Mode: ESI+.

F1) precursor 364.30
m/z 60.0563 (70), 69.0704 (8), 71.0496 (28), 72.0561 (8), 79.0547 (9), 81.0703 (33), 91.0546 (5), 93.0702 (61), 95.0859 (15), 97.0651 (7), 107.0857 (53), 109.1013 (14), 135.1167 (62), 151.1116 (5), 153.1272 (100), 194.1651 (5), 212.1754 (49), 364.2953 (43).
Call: Fragments with one fitting formula: 109.1013 C8H13+, 107.0857 C8H11+, 97.0651 C6H9O+, 95.0859 C7H11+, 93.0702 C7H9+, 81.0703 C6H9+, 79.0547 C6H7+, 71.0496 C4H7O+, 69.0704 C5H9+. Retention time: 3.4 min.

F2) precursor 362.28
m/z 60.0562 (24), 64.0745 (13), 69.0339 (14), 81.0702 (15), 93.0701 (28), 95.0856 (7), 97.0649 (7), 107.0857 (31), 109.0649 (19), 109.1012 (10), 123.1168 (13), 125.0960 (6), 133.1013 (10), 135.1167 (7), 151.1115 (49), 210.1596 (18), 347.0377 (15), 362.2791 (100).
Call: Fragments with one fitting formula: 109.1012 C8H13+, 109.0649 C7H9O+, 107.0857 C8H11+, 97.0649 C6H9O+, 95.0856 C7H11+, 93.0701 C7H9+, 81.0702 C6H9+, 69.0339 C4H5O+. Retention time: 3.5 min.

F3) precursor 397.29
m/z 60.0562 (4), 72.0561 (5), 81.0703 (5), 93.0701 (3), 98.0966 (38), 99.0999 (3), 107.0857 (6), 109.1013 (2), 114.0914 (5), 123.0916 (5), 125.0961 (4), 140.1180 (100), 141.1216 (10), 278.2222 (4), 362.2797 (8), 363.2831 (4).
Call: Ion formula probably C21H38N3O4+. What was isolated is the M+1 isotope of that ion. Confidence 0.69. Retention time: 3.5 min.

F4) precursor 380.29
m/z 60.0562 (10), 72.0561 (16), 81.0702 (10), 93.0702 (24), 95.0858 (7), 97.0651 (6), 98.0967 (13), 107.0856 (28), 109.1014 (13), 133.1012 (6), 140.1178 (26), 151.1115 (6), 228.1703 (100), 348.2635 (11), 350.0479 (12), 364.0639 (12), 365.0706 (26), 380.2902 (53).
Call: Fragments with one fitting formula: 140.1178 C7H14N3+, 109.1014 C8H13+, 107.0856 C8H11+, 98.0967 C6H12N+, 97.0651 C6H9O+, 95.0858 C7H11+, 93.0702 C7H9+, 81.0702 C6H9+. Retention time: 3.5 min.

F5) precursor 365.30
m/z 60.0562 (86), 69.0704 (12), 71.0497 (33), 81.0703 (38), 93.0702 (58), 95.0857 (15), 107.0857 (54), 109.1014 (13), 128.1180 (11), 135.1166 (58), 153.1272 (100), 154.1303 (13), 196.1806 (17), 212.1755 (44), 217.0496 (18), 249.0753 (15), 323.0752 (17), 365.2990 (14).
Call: Fragments with one fitting formula: 128.1180 C6H14N3+, 109.1014 C8H13+, 107.0857 C8H11+, 95.0857 C7H11+, 93.0702 C7H9+, 81.0703 C6H9+, 71.0497 C4H7O+, 69.0704 C5H9+. Retention time: 3.5 min.

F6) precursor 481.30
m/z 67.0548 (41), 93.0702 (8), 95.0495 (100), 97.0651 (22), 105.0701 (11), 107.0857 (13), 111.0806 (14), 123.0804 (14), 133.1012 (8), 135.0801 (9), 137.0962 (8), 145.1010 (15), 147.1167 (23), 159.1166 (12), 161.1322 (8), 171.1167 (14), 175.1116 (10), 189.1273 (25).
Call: Fragments with one fitting formula: 171.1167 C13H15+, 161.1322 C12H17+, 159.1166 C12H15+, 147.1167 C11H15+, 145.1010 C11H13+, 137.0962 C9H13O+, 111.0806 C7H11O+, 107.0857 C8H11+, 105.0701 C8H9+, 97.0651 C6H9O+, 95.0495 C6H7O+, 93.0702 C7H9+, 67.0548 C5H7+. Retention time: 3.5 min.

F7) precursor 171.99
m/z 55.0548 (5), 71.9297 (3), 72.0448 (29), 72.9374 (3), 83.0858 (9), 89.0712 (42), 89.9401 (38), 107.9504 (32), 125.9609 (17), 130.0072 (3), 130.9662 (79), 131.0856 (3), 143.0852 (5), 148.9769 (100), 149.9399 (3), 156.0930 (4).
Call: Likely inorganic or metal-containing ion. Confidence 0.80. Retention time: 3.5 min.

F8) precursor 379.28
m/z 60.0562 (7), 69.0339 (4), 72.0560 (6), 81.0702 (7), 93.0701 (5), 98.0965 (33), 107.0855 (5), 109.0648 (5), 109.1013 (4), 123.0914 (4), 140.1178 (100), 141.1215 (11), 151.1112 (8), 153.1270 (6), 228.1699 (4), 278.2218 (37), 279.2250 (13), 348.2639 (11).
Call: Fragments with one fitting formula: 140.1178 C7H14N3+, 98.0965 C6H12N+, 81.0702 C6H9+. Retention time: 3.6 min.

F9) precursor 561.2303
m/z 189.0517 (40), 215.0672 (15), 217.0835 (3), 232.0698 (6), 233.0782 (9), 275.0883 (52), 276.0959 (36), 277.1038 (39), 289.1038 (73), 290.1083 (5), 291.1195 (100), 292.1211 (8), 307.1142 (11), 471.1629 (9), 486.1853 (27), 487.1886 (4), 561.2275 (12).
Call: Unassigned. Retention time: 3.6 min.

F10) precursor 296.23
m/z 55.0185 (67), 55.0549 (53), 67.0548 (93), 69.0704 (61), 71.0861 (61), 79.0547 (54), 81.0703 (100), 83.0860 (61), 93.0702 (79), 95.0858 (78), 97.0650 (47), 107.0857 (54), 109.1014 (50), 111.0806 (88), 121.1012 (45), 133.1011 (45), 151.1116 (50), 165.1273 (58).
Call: A weak lead: FA 18:3;O, C18H30O3, [M+H]+. What was isolated is the M+1 isotope of that ion. Confidence 0.51. Retention time: 3.6 min.

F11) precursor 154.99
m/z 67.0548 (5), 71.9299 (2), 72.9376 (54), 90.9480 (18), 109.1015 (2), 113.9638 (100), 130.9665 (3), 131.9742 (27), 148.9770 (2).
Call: Likely inorganic or metal-containing ion. Confidence 0.80. Retention time: 3.6 min.

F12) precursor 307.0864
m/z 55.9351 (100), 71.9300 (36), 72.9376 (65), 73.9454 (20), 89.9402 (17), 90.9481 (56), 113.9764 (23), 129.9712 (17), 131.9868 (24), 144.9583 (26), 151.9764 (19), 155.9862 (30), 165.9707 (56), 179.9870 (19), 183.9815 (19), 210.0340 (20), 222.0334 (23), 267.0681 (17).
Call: Probably not a sample metabolite as such: iron adduct ion, FeC14H21NO3+. Confidence 0.89. Retention time: 3.6 min.

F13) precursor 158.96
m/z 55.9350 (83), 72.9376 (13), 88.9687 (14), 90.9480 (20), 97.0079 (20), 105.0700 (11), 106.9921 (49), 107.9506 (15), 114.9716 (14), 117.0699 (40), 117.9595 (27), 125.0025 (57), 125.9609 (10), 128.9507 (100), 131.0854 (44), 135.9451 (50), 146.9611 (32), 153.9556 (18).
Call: Likely inorganic or metal-containing ion. Confidence 0.80. Retention time: 3.6 min.

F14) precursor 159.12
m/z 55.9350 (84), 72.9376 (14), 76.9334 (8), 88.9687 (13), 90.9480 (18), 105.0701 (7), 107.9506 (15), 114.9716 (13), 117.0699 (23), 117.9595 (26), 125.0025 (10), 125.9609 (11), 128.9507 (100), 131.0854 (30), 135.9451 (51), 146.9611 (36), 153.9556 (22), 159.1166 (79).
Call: Unknown. Retention time: 3.6 min.

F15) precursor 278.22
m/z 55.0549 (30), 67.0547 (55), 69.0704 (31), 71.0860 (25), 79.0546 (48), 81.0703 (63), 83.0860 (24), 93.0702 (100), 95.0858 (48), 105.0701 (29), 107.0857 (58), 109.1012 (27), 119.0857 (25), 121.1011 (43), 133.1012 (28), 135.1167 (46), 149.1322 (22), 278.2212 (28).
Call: Ion formula probably C18H29O2+. What was isolated is the M+1 isotope of that ion. Confidence 0.80. Retention time: 3.6 min.

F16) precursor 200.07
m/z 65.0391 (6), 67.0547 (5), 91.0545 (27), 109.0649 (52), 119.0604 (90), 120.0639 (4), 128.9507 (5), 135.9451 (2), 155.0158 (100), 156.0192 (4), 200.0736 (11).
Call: Fragments with one fitting formula: 119.0604 C7H7N2+, 109.0649 C7H9O+, 91.0545 C7H7+, 65.0391 C5H5+. Retention time: 3.6 min.

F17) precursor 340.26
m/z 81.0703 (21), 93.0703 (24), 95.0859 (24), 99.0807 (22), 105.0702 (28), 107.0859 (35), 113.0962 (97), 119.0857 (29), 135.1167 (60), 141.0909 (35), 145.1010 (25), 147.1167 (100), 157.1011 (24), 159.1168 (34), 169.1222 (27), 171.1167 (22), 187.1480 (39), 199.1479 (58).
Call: Fragments with one fitting formula: 159.1168 C12H15+, 147.1167 C11H15+, 145.1010 C11H13+, 119.0857 C9H11+, 113.0962 C7H13O+, 107.0859 C8H11+, 105.0702 C8H9+, 99.0807 C6H11O+, 95.0859 C7H11+, 93.0703 C7H9+, 81.0703 C6H9+. Retention time: 3.6 min.

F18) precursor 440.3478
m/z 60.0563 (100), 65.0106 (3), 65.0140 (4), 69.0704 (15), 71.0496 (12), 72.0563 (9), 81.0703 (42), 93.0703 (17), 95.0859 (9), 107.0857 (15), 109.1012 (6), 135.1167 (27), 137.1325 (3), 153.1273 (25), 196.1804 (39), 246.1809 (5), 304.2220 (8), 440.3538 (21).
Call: Fragments with one fitting formula: 109.1012 C8H13+, 107.0857 C8H11+, 95.0859 C7H11+, 93.0703 C7H9+, 81.0703 C6H9+, 71.0496 C4H7O+, 69.0704 C5H9+. Retention time: 3.6 min.

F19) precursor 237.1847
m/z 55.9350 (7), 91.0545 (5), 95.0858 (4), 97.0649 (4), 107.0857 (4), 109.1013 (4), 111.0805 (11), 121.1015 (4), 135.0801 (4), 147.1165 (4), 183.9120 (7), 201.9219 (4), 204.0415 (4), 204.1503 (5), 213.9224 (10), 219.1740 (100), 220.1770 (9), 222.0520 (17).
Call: Fragments with one fitting formula: 111.0805 C7H11O+. Retention time: 3.7 min.

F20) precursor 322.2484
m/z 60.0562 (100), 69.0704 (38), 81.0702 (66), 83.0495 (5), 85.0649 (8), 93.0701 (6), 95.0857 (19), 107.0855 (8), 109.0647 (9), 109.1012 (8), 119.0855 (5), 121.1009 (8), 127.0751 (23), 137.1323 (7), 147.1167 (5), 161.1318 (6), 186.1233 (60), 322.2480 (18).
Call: Fragments with one fitting formula: 147.1167 C11H15+, 137.1323 C10H17+, 119.0855 C9H11+, 109.1012 C8H13+, 107.0855 C8H11+, 95.0857 C7H11+, 93.0701 C7H9+, 85.0649 C5H9O+, 83.0495 C5H7O+, 81.0702 C6H9+, 69.0704 C5H9+. Retention time: 3.7 min.

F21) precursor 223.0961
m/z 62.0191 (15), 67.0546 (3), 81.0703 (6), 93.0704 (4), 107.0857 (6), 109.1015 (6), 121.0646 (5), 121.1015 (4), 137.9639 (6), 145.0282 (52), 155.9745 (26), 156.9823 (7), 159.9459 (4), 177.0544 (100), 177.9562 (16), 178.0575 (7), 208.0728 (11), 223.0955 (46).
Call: Fragments with one fitting formula: 109.1015 C8H13+, 107.0857 C8H11+, 81.0703 C6H9+. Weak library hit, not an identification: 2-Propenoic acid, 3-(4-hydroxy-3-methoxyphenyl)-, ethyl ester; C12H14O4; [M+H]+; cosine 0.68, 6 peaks. Retention time: 3.7 min.

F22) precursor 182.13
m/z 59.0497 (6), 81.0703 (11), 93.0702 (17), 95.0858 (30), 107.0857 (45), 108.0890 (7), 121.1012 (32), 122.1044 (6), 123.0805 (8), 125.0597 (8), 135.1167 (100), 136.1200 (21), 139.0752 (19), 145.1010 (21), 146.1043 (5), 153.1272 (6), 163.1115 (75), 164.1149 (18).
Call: Fragments with one fitting formula: 107.0857 C8H11+, 95.0858 C7H11+, 93.0702 C7H9+, 81.0703 C6H9+, 59.0497 C3H7O+. Retention time: 3.7 min.

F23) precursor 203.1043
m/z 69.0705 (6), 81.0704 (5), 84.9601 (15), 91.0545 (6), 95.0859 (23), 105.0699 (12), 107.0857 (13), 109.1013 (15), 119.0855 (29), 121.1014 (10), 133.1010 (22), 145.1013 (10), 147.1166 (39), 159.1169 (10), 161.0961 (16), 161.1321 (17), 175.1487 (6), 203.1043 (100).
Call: Fragments with one fitting formula: 147.1166 C11H15+, 119.0855 C9H11+, 109.1013 C8H13+, 107.0857 C8H11+, 105.0699 C8H9+, 95.0859 C7H11+, 91.0545 C7H7+, 81.0704 C6H9+, 69.0705 C5H9+. Retention time: 3.7 min.

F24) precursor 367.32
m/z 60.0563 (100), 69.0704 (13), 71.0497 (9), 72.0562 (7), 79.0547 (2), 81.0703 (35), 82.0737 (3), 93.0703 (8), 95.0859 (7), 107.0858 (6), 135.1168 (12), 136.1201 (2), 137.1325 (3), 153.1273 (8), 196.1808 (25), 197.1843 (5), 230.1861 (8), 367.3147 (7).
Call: Fragments with one fitting formula: 107.0858 C8H11+, 95.0859 C7H11+, 93.0703 C7H9+, 81.0703 C6H9+, 71.0497 C4H7O+, 69.0704 C5H9+. Retention time: 3.7 min.

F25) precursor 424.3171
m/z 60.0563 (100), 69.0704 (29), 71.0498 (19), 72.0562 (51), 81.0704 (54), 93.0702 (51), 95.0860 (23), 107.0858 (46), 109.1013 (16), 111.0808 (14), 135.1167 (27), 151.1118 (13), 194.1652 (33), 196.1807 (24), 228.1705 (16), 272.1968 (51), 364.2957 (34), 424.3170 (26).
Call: Fragments with one fitting formula: 111.0808 C7H11O+, 109.1013 C8H13+, 107.0858 C8H11+, 95.0860 C7H11+, 93.0702 C7H9+, 81.0704 C6H9+, 71.0498 C4H7O+, 69.0704 C5H9+. Retention time: 3.7 min.

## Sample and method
Species: Euphorbiaceae
Mass spectrometer: Q-Exactive Plus
Preparation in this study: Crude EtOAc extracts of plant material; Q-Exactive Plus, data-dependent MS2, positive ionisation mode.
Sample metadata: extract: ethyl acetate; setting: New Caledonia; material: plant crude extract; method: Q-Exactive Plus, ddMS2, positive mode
Study: New Caledonian Euphorbiaceae part1
